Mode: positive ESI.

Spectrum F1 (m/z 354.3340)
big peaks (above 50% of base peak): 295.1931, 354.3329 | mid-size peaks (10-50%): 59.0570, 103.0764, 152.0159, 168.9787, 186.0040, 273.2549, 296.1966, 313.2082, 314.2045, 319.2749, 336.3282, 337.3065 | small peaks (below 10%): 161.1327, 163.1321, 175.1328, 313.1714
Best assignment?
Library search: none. No confident formula. By mass alone: 103.0764 C5H11O2+. Observed at 2.2 min.

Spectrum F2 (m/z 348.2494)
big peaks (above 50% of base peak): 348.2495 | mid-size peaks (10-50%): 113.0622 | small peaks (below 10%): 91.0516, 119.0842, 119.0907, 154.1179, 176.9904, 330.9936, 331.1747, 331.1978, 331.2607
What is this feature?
Tentative composition C19H35NNaO3+. Another ion of the same compound would help confirm this. Observed at 2.3 min.

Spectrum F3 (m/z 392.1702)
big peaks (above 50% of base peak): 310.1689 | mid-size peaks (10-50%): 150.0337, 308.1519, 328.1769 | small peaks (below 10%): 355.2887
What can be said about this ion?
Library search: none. Candidate ion formulas, none certain: C17H30NO7S+ (90% of fragment height). Observed at 2.3 min.

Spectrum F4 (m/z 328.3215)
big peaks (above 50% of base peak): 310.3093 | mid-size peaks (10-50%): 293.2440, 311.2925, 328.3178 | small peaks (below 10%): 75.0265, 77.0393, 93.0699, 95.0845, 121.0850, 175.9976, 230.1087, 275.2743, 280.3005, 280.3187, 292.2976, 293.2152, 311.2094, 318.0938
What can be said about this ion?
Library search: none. Candidate ion formulas, none certain: C20H42NO2+ (50% of fragment height). Top candidate: [M+H]+ of C20H41NO2. Under C20H42NO2+: fragments: 311.2925 C20H39O2+, 310.3093 C20H40NO+, 280.3005 C19H38N+, 275.2743 C20H35+, 95.0845 C7H11+. Observed at 2.6 min.

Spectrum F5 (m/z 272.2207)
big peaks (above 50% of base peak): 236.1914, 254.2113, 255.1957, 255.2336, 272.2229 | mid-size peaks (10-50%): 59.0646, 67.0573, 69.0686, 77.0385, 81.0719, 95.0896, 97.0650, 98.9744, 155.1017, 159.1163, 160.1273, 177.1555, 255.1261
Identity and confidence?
Ion C15H30NO3+, likely [M+H]+ of C15H29NO3; structure open. Observed at 3.1 min.

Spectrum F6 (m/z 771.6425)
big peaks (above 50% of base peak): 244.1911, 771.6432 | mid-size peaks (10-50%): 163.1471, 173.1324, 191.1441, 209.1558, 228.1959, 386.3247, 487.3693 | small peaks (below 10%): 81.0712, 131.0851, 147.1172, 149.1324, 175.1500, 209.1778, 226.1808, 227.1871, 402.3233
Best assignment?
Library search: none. No confident formula. By mass alone: 173.1324 C13H17+, 149.1324 C11H17+, 147.1172 C11H15+, 131.0851 C10H11+. Observed at 3.1 min.

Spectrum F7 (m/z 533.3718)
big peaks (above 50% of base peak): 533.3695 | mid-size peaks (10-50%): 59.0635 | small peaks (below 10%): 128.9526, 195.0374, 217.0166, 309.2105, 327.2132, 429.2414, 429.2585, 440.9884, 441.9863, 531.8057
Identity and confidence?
Composition C34H49N2O3+; not identified further. Another ion of the same compound would help confirm this. Observed at 3.3 min.

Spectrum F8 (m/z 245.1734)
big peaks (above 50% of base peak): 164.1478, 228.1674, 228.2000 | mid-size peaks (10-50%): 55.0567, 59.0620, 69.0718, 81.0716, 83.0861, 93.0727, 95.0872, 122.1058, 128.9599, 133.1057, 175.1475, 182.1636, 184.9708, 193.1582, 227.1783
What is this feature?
Tentative composition C13H25O4+. Much of the strong signal is not assigned to this ion. Observed at 3.4 min.

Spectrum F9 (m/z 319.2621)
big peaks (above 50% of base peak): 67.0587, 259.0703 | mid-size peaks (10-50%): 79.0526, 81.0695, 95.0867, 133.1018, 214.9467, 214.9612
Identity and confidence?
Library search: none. No confident formula. By mass alone: 133.1018 C10H13+, 95.0867 C7H11+, 81.0695 C6H9+. Observed at 4.1 min.

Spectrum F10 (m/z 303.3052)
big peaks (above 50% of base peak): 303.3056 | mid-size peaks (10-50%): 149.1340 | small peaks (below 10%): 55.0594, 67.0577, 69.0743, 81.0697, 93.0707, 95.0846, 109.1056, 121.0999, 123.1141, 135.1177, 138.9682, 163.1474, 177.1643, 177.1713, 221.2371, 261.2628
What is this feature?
Tentative composition C22H39+. May be an in-source fragment. Observed at 4.6 min.

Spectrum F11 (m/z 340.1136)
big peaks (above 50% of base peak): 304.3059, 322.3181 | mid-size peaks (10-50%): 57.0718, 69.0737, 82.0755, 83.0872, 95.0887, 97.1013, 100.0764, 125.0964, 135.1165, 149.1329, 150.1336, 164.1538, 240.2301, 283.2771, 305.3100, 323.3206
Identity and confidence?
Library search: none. No confident formula. By mass alone: 149.1329 C11H17+, 135.1165 C10H15+, 100.0764 C5H10NO+, 97.1013 C7H13+. Observed at 4.6 min.

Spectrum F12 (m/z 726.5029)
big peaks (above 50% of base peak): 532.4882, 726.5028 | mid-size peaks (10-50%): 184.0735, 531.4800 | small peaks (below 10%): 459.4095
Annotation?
Ion C40H73NO8P+, likely [M+H]+ of C40H72NO8P; structure open. Likely class: Glycerophospholipids. (p = 0.81). Observed at 5.1 min.
Fragment ions: 184.0735 = C5H15NO4P+; 726.5028 = C40H73NO8P+ precursor

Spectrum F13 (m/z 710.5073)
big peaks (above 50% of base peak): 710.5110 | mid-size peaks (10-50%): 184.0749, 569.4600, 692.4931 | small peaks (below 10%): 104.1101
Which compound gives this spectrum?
Tentative composition C40H73NO7P+. (p = 0.74). Observed at 5.2 min.
Fragment ions: 184.0749 = C12H10NO+; 569.4600 = C37H61O4+; 710.5110 = C40H73NO7P+ precursor

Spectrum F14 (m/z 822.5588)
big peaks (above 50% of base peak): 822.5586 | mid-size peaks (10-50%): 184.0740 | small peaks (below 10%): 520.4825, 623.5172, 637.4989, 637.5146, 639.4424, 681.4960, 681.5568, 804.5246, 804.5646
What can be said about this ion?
Ion C46H81NO9P+, likely [M+H]+ of C46H80NO9P; structure open. (p = 0.79). Observed at 5.3 min.
Fragment ions: 184.0740 = C5H15NO4P+; 520.4825 = C30H67NO3P+; 681.5568 = C41H78O5P+; 804.5246 = C46H77O9P+•; 822.5586 = C46H81NO9P+ precursor

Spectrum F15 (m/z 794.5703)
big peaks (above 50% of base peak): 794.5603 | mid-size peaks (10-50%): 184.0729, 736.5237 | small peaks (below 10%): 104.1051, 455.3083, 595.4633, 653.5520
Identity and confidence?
Ion C45H81NO8P+, likely [M+H]+ of C45H80NO8P; structure open. Likely class: Glycerophospholipids. This scan alone may not settle the call. (p = 0.80). Observed at 5.4 min.
Fragment ions: 184.0729 = C5H15NO4P+; 595.4633 = C38H61NO4+•; 653.5520 = C43H73O4+; 736.5237 = C42H75NO7P+ (loss of C3H6O); 794.5603 = C45H81NO8P+ precursor

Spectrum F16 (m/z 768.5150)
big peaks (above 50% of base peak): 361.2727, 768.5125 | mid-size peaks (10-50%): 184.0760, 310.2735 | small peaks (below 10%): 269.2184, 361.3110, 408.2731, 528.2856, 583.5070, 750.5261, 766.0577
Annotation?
A weak lead: PS O-36:5, C42H74NO9P, [M+H]+. (p = 0.54). Observed at 5.7 min.
Fragment ions: 184.0760 = C12H10NO+; 310.2735 = C19H36NO2+; 361.2727 = C23H37O3+; 408.2731 = C23H38NO5+; 583.5070 = C39H67O3+; 768.5125 = C42H75NO9P+ precursor

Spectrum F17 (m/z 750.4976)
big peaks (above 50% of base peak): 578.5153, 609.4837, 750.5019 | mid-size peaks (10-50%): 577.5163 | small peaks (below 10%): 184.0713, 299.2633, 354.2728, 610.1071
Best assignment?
Composition C42H73NO8P+; not identified further. Observed at 6.0 min.

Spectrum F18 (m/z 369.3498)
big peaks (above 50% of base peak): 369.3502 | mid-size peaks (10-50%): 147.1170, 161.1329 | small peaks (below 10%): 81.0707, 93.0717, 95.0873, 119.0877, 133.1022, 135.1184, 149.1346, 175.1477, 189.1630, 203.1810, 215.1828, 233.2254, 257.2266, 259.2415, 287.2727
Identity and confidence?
Tentatively 5-beta-cholestan-3-beta,6-beta-diol, CC(C)CCCC(C)C1CCC2C3CC(O)C4CC(O)CCC4(C)C3CCC12C or a related isomer (C27H48O2, [M+H-2H2O]+). Likely class: Steroids and steroid derivatives. (p = 0.66). Observed at 6.1 min.
Structure candidates, most likely first: Cholesterol, CC(C)CCCC(C)C1CCC2C3CC=C4CC(O)CCC4(C)C3CCC12C as [M+H-H2O]+, p=30%; 5-beta-cholestan-3-beta,6-beta-diol, CC(C)CCCC(C)C1CCC2C3CC(O)C4CC(O)CCC4(C)C3CCC12C as [M+H-2H2O]+, p=5%; not listed, p=65%
Fragment ions: 81.0707 = C6H9+; 133.1022 = C10H13+; 147.1170 = C11H15+; 161.1329 = C12H17+; 175.1477 = C13H19+; 189.1630 = C14H21+; 203.1810 = C15H23+; 233.2254 = C17H29+; 257.2266 = C19H29+; 259.2415 = C19H31+; 287.2727 = C21H35+ (loss of C6H10); 369.3502 = C27H45+ precursor

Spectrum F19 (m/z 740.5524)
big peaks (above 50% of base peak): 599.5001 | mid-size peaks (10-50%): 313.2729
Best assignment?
Tentative composition C42H79NO7P+. This scan alone may not settle the call. (p = 0.83). Observed at 6.3 min.
Fragment ions: 313.2729 = C19H37O3+; 599.5001 = C39H67O4+

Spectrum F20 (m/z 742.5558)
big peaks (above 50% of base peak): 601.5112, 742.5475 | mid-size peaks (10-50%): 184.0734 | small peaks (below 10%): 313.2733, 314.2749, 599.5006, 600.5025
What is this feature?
Tentative composition C42H79NO7P+. The selected precursor is its M+2 isotope peak. (p = 0.66). Observed at 6.5 min.

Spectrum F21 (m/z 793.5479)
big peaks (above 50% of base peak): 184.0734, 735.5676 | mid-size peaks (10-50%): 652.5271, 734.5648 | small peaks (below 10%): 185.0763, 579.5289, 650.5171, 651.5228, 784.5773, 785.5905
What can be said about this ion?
Tentative composition C44H78N2O8P+. Observed at 6.5 min.

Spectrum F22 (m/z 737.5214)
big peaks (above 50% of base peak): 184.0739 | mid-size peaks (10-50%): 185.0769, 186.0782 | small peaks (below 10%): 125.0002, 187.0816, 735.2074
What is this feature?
A weak lead: PC O-34:6, C42H74NO7P, [M+H]+. The selected precursor is its M+1 isotope peak. (p = 0.63). Observed at 6.5 min.

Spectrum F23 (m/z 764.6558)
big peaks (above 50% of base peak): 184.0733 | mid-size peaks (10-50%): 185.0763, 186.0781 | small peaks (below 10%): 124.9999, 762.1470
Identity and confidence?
A weak lead: SM 37:0;O2, C42H87N2O6P, [M+NH4]+. (p = 0.61). Observed at 7.2 min.
Fragment ions: 184.0733 = C5H15NO4P+

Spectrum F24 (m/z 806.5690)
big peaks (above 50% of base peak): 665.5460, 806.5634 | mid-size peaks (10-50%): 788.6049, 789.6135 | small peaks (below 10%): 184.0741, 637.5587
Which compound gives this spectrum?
Composition C46H81NO8P+; not identified further. Observed at 7.2 min.

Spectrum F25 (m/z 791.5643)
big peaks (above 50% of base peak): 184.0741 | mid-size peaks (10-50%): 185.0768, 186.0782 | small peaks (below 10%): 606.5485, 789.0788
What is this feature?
Tentative composition C43H81N2NaO7P+. Another ion of the same compound would help confirm this. (p = 0.58). Observed at 7.3 min.

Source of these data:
Species: Mus musculus
Method: positive ion mode
Genotype: db/db diabetic
Health: diabetic
Material: Retina
Dataset: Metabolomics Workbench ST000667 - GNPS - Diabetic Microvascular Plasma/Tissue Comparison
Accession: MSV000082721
